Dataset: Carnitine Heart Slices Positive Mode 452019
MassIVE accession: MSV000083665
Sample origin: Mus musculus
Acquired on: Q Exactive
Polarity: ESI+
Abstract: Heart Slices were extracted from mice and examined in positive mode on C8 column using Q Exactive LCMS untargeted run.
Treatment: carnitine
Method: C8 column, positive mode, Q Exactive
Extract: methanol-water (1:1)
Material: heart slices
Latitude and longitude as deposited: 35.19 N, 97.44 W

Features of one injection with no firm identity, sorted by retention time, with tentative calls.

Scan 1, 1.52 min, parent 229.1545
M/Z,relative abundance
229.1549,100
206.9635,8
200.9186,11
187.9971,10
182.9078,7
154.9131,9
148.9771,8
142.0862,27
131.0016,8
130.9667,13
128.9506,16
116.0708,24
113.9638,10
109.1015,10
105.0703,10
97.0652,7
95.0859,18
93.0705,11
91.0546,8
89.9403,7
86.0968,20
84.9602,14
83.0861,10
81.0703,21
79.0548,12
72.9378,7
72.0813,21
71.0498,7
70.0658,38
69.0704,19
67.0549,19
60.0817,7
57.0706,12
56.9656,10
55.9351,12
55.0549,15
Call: Best ion formula, uncertain: C11H21N2O3+.
Peaks: 229.1549: C11H21N2O3+ (precursor); 142.0862: C7H12NO2+ (loss of C4H9NO); 116.0708: C5H10NO2+; 109.1015: C8H13+; 105.0703: C8H9+; 97.0652: C6H9O+; 95.0859: C7H11+; 93.0705: C7H9+; 91.0546: C7H7+; 86.0968: C5H12N+; 83.0861: C6H11+; 81.0703: C6H9+; 79.0548: C6H7+; 72.0813: C4H10N+; 71.0498: C4H7O+; 70.0658: C4H8N+; 69.0704: C5H9+; 67.0549: C5H7+; 60.0817: C3H10N+; 57.0706: C4H9+; 55.0549: C4H7+

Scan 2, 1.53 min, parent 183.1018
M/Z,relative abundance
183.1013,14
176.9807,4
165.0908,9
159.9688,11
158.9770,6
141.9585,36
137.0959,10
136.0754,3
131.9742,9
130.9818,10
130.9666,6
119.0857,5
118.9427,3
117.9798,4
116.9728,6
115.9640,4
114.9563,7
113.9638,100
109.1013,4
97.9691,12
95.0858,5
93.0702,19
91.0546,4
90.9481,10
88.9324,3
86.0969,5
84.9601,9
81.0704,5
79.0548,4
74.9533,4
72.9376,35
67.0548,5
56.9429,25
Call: Best ion formula, uncertain: C10H15O3+. The call may need more than this one scan. Some main peaks are unassigned, so the spectrum may be mixed.

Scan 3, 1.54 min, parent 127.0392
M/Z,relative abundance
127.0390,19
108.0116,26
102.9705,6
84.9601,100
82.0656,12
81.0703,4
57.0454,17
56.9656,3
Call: Best ion formula, uncertain: C6H7O3+. The call may need more than this one scan. Some main peaks are unassigned, so the spectrum may be mixed.

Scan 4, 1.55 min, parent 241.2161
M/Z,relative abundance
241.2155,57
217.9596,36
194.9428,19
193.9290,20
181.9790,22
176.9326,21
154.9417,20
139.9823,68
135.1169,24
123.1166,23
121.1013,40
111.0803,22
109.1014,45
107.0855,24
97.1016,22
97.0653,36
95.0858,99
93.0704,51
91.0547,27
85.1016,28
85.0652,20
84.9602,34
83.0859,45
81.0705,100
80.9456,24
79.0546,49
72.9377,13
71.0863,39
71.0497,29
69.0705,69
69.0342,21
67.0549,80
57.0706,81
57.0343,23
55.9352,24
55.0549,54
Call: Tentatively the lipid FA 15:1 (C15H28O2, [M+H]+).
Peaks: 241.2155: C15H29O2+ (precursor); 123.1166: C9H15+; 121.1013: C9H13+; 111.0803: C7H11O+; 109.1014: C8H13+; 107.0855: C8H11+; 97.1016: C7H13+; 97.0653: C6H9O+; 95.0858: C7H11+; 93.0704: C7H9+; 91.0547: C7H7+; 85.1016: C6H13+; 85.0652: C5H9O+; 83.0859: C6H11+; 81.0705: C6H9+; 79.0546: C6H7+; 71.0863: C5H11+; 71.0497: C4H7O+; 69.0705: C5H9+; 69.0342: C4H5O+; 67.0549: C5H7+; 57.0706: C4H9+; 57.0343: C3H5O+; 55.0549: C4H7+

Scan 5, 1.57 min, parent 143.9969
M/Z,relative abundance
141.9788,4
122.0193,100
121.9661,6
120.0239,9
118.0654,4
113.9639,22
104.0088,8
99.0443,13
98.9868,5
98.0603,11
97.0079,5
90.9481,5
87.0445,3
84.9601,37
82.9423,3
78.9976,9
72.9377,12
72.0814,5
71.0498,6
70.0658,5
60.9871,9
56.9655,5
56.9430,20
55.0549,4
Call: Reads as inorganic or metal-containing ion. This scan alone may not settle the call.

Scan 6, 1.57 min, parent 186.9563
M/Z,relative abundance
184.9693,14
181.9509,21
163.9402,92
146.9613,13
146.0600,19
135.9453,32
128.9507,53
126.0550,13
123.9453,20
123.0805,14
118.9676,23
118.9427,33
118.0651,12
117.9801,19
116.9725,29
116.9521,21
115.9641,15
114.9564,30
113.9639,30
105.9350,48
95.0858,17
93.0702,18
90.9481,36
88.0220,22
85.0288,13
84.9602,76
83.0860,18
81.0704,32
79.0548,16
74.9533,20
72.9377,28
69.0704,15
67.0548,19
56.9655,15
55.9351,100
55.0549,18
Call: Reads as inorganic or metal-containing ion.

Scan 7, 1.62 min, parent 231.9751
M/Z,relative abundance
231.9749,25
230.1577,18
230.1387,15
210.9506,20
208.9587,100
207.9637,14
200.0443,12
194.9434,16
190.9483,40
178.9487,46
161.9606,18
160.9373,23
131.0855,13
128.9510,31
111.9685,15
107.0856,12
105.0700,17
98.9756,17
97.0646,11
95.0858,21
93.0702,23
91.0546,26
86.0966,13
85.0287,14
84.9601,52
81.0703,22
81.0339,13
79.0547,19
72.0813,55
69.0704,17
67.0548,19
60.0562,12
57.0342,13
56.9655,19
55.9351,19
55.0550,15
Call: Reads as inorganic or metal-containing ion. This scan alone may not settle the call.

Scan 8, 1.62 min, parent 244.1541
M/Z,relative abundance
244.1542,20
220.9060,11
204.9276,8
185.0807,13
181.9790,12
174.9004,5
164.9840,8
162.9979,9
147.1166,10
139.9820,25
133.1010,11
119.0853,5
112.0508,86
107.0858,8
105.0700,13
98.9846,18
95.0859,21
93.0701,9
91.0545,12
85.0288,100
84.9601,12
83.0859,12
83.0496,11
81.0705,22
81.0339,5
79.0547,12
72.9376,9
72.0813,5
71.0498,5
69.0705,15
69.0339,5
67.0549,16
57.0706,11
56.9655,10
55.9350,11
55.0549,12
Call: Best ion formula, uncertain: C12H22NO4+.
Peaks: 244.1542: C12H22NO4+ (precursor); 185.0807: C9H13O4+ (loss of C3H9N); 147.1166: C11H15+ (loss of CH7NO4); 133.1010: C10H13+; 119.0853: C9H11+; 107.0858: C8H11+; 105.0700: C8H9+; 95.0859: C7H11+; 93.0701: C7H9+; 91.0545: C7H7+; 85.0288: C4H5O2+; 83.0859: C6H11+; 83.0496: C5H7O+; 81.0705: C6H9+; 81.0339: C5H5O+; 79.0547: C6H7+; 72.0813: C4H10N+; 71.0498: C4H7O+; 69.0705: C5H9+; 69.0339: C4H5O+; 67.0549: C5H7+; 57.0706: C4H9+; 55.0549: C4H7+

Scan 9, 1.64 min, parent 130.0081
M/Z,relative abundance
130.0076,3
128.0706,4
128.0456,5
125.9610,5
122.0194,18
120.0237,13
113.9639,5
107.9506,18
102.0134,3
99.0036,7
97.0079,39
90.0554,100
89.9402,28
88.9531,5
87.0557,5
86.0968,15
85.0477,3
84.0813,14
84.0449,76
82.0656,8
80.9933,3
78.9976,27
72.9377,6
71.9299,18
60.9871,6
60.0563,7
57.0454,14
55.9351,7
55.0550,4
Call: Not annotated.

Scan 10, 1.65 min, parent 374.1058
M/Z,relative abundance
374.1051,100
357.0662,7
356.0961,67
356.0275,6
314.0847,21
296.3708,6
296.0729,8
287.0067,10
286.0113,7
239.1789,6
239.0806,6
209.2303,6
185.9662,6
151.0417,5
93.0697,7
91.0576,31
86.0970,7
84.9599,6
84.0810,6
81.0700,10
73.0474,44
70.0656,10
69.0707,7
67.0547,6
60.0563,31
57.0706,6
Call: Best ion formula, uncertain: C13H21NNaO10+. This scan alone may not settle the call.
Peaks: 374.1051: C13H21NNaO10+ (precursor); 356.0961: C13H19NNaO9+ (loss of H2O); 314.0847: C11H17NNaO8+ (loss of C2H4O2); 93.0697: C7H9+; 86.0970: C5H12N+; 84.0810: C5H10N+; 81.0700: C6H9+; 70.0656: C4H8N+; 69.0707: C5H9+; 67.0547: C5H7+; 57.0706: C4H9+
Candidates for C13H21NO10 [M+Na]+, with the chance of each: N-Acetyl-9-O-acetylneuraminic acid, CC(=O)NC1C(O)CC(O)(C(=O)O)OC1C(O)C(O)COC(C)=O: 0.21; 7-O-Acetyl-N-acetylneuraminic acid, CC(=O)NC1C(O)CC(O)(C(=O)O)OC1C(OC(C)=O)C(O)CO: 0.06; CC(=O)NC1C(O)CC(O)(C(=O)O)OC1C(O)C(CO)OC(C)=O: 0.05; CC(=O)NC1C(OC(C)=O)CC(O)(C(=O)O)OC1C(O)C(O)CO: 0.03; CC(=O)NC(C(O)CC(=O)C(=O)O)C(O)C(O)C(CO)OC(C)=O: 0.03; not listed: 0.62

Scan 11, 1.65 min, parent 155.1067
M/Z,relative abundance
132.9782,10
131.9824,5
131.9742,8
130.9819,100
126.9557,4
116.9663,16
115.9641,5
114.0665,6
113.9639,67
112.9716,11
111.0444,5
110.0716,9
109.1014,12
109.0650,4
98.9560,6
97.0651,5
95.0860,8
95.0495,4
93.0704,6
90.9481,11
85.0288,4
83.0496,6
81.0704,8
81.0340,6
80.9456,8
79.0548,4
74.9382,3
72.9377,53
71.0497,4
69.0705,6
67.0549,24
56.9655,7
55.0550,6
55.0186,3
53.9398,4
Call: Best ion formula, uncertain: C9H15O2+. This scan alone may not settle the call. Some main peaks are unassigned, so the spectrum may be mixed.

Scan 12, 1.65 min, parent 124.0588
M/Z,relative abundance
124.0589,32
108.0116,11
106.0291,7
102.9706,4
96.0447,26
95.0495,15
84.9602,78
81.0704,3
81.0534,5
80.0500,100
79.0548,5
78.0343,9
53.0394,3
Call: Unknown.

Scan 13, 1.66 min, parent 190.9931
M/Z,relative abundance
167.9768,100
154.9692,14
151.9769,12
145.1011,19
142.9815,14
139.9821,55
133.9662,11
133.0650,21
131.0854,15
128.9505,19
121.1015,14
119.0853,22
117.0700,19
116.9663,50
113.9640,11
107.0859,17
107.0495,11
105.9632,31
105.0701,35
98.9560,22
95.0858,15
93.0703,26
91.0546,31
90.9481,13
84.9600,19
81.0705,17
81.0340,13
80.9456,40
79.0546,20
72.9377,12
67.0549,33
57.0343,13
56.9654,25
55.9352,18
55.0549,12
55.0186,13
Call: Reads as inorganic or metal-containing ion. This scan alone may not settle the call.

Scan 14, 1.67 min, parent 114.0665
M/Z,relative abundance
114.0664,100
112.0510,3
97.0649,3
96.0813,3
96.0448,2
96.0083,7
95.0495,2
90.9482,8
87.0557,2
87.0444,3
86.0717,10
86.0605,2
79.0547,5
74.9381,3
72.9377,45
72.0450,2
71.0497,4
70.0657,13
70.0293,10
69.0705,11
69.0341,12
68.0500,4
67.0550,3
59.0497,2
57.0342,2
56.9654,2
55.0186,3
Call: Best ion formula, uncertain: C4H8N3O+. This scan alone may not settle the call.

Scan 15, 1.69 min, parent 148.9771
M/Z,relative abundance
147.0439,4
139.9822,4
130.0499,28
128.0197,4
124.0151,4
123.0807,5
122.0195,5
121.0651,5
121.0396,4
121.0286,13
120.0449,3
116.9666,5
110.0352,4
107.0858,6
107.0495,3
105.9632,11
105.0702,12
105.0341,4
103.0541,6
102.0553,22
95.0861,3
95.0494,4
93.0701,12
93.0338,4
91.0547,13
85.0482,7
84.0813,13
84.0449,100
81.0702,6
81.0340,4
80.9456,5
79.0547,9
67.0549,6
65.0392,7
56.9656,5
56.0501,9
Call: Unknown.
